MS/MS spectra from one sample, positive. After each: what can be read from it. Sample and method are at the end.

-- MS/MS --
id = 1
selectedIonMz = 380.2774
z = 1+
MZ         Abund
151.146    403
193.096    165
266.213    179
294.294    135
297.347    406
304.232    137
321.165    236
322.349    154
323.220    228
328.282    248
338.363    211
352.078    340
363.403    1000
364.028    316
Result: Best ion formula, uncertain: C22H38NO4+. Some main peaks are unassigned, so the spectrum may be mixed. Elutes at 4840 s.

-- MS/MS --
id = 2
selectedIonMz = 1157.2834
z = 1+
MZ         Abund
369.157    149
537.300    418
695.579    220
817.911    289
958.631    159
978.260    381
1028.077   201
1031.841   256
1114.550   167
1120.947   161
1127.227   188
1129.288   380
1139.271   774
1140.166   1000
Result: Mass differences fit H2O to 1139.271, CO to 1129.288. Elutes at 4826 s.

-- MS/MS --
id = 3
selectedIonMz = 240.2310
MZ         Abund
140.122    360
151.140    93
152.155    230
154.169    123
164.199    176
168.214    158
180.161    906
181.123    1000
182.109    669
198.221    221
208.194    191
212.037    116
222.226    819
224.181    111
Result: Best ion formula, uncertain: C15H30NO+. Elutes at 4841 s.

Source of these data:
Species: Homo sapiens
Instrument: LTQ Orbitrap Velos
Treatment: mock infection
Method: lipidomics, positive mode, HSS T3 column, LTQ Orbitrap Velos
Extract: MPLEx chloroform phase (lipids)
Time: 48 h
Material: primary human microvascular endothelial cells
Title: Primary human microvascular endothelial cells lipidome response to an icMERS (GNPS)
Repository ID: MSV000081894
